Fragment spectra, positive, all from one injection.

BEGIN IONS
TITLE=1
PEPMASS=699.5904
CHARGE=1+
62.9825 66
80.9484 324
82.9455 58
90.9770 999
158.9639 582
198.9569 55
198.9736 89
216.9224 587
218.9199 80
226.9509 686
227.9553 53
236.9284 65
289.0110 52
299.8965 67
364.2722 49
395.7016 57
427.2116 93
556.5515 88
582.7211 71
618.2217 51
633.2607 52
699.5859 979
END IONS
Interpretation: Likely inorganic or metal-containing ion. Retention 77.3 min.

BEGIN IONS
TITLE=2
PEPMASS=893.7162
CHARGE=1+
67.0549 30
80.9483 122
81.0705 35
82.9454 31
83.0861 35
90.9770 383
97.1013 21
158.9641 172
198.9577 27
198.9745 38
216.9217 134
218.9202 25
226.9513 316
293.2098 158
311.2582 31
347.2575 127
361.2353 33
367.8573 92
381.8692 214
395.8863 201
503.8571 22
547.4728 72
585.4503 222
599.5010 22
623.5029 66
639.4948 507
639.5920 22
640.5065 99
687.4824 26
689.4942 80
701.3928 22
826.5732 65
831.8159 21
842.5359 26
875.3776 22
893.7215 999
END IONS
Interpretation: Low-mass fragments fit 83.0861 C6H11+, 81.0705 C6H9+, 67.0549 C5H7+. Retention 77.4 min.

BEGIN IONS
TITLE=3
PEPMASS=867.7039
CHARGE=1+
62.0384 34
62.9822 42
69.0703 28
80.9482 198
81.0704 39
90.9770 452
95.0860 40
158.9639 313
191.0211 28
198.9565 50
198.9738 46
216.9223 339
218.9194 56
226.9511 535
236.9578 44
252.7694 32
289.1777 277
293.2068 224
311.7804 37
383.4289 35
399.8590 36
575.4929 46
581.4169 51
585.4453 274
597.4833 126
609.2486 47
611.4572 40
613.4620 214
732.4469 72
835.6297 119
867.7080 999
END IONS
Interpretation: Low-mass fragments fit 95.0860 C7H11+, 81.0704 C6H9+, 69.0703 C5H9+. Retention 77.4 min.

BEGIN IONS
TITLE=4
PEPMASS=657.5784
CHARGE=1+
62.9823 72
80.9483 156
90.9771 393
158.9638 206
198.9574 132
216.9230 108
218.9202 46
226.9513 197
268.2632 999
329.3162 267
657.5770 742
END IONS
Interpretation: Likely inorganic or metal-containing ion. Retention 77.5 min.

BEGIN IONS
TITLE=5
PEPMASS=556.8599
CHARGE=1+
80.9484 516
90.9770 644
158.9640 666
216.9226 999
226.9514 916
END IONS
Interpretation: Likely inorganic or metal-containing ion. Retention 77.7 min.

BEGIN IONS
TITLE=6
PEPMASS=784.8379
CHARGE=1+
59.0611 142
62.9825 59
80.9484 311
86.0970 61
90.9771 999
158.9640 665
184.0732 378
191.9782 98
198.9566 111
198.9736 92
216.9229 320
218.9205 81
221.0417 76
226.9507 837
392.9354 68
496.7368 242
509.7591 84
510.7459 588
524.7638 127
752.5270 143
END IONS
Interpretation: Low-mass fragments fit 86.0970 C5H12N+, 59.0611 C2H7N2+. Retention 77.7 min.

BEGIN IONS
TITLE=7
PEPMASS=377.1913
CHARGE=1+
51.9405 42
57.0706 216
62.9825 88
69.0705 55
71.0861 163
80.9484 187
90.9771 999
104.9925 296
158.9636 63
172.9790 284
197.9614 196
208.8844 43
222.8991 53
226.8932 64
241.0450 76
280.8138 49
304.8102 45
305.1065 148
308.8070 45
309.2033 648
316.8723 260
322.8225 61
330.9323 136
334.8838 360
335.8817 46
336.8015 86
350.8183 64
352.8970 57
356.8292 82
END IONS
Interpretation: Low-mass fragments fit 71.0861 C5H11+, 69.0705 C5H9+, 57.0706 C4H9+. Retention 77.9 min.

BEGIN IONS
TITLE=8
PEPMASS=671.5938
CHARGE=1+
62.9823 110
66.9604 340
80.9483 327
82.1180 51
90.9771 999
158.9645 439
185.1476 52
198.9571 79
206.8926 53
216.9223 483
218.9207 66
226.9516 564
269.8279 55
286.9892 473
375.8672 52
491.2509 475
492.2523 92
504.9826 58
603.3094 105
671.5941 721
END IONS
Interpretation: Likely inorganic or metal-containing ion. Retention 78.2 min.

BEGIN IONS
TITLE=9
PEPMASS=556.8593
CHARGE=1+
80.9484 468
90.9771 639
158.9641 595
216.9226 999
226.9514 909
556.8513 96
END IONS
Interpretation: Likely inorganic or metal-containing ion. Retention 78.2 min.

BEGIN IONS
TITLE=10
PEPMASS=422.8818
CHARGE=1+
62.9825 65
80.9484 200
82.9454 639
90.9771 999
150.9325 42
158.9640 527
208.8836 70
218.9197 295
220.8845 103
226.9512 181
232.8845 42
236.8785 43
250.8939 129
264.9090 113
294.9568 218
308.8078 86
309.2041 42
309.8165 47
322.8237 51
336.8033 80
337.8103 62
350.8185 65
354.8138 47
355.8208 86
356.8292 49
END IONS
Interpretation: Likely inorganic or metal-containing ion. Retention 78.3 min.

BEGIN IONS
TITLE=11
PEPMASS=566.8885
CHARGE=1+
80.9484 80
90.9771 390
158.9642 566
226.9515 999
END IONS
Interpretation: Likely inorganic or metal-containing ion. Retention 78.5 min.

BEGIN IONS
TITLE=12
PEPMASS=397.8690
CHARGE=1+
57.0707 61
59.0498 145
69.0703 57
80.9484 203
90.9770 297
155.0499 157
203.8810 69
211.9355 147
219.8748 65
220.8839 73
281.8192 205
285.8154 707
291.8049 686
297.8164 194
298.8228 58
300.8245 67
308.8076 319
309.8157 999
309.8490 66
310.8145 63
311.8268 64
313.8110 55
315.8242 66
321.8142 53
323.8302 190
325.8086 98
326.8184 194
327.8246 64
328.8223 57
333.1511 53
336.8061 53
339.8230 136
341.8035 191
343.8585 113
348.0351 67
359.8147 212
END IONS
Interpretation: Likely inorganic or metal-containing ion. Retention 78.6 min.

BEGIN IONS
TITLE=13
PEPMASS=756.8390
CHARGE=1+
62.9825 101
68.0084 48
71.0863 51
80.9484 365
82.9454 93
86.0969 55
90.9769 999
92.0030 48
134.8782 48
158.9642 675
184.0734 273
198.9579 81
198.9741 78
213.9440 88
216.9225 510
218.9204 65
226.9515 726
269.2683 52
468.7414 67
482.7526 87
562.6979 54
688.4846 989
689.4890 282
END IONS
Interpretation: Low-mass fragments fit 86.0969 C5H12N+, 71.0863 C5H11+. Retention 78.7 min.

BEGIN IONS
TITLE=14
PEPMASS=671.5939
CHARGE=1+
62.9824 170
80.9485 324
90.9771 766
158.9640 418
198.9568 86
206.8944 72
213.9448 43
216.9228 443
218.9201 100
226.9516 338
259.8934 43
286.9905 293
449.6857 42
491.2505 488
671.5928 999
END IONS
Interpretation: Likely inorganic or metal-containing ion. Retention 78.8 min.

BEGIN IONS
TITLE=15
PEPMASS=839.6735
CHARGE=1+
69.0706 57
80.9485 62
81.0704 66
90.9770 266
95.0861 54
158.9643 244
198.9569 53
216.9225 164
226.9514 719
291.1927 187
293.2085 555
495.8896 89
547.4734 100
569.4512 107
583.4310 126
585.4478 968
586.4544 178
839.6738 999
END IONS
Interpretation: Best ion formula, uncertain: C51H92NaO7+. Retention 78.9 min.

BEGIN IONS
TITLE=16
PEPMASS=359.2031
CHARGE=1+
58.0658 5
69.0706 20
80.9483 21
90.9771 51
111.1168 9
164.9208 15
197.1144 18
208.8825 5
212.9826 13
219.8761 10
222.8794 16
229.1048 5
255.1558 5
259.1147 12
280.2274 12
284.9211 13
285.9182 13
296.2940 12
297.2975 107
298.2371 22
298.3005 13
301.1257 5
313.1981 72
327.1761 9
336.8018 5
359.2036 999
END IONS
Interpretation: Neutral losses: CH2O2 to 313.1981. Low-mass fragments fit 111.1168 C8H15+, 69.0706 C5H9+. Retention 78.9 min.

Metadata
Organism or sample type: Bathymodiolus azoricus
MS platform: Q Exactive
Preparation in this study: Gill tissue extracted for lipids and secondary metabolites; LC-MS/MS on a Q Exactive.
Material: gill tissue
Study: Bathymodiolus comp
Tags: metabolomics
Repository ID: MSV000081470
